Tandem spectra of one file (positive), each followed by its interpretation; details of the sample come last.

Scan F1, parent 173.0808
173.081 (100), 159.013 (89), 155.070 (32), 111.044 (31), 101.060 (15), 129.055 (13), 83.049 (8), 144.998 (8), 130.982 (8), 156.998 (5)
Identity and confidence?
Ion formula C8H13O4+; adduct and structure open. Possibly formed in the source. Observed at 809 s.
Assigned peaks: 83.049 C5H7O+ (C3H6O3 lost) | 101.060 C5H9O2+ (C3H4O2 lost) | 111.044 C6H7O2+ (C2H6O2 lost) | 129.055 C6H9O3+ (C2H4O lost) | 155.070 C8H11O3+ (H2O lost) | 173.081 C8H13O4+ precursor

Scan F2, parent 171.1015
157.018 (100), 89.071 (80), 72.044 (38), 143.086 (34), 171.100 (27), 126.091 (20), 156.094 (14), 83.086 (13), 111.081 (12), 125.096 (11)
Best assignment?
Ion formula C9H15O3+; adduct and structure open. This scan alone may not settle the call. Observed at 810 s.

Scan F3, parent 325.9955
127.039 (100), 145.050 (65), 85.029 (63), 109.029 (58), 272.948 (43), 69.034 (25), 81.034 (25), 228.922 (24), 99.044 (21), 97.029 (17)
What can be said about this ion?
Tentatively Chloralose, OCC(O)C1OC2OC(C(Cl)(Cl)Cl)OC2C1O or a related isomer (C8H11Cl3O6, [M+NH4]+). Observed at 811 s.
Chance of each structure for C8H11Cl3O6 [M+NH4]+: Chloralose, OCC(O)C1OC2OC(C(Cl)(Cl)Cl)OC2C1O 0.24 | none of these 0.76
Assigned peaks: 69.034 C4H5O+ | 81.034 C5H5O+ | 85.029 C4H5O2+ | 97.029 C5H5O2+ | 99.044 C5H7O2+ | 109.029 C6H5O2+ | 127.039 C6H7O3+ | 145.050 C6H9O4+ | 228.922 C6H4Cl3O3+ (C2H11NO3 lost) | 272.948 C8H8Cl3O4+ (2 H2O + NH3 lost)

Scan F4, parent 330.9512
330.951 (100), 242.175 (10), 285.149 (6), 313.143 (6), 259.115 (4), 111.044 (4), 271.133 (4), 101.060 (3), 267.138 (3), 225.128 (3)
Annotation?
Tentative composition C8H11Cl3NaO6+. This ion alone may not settle the call. Observed at 812 s.

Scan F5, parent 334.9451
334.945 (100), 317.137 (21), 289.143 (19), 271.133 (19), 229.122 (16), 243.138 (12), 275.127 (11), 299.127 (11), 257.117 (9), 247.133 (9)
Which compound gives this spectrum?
Not annotated. Observed at 813 s.

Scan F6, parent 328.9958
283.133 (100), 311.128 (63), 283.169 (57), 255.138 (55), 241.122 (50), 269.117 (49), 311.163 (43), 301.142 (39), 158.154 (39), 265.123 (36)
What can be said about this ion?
No confident match or formula. Observed at 813 s.

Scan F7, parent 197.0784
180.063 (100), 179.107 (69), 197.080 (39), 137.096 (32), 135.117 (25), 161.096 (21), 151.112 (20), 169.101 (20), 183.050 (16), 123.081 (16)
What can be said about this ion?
Ion formula C8H14NaO4+; adduct and structure open. This ion alone may not settle the call. Observed at 814 s.

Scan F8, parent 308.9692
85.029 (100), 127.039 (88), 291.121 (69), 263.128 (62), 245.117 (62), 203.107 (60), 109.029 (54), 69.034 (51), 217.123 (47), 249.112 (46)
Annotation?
Tentatively Chloralose, OCC(O)C1OC2OC(C(Cl)(Cl)Cl)OC2C1O or a related isomer (C8H11Cl3O6, [M+H]+). Observed at 814 s.

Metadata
Mass spectrometer: Q Exactive HF
Method: LC-HRMS Q Exactive HF, positive mode
Extract: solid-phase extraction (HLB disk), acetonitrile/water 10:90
Material: river surface water
Setting: river, Luxembourg monitoring
Dataset: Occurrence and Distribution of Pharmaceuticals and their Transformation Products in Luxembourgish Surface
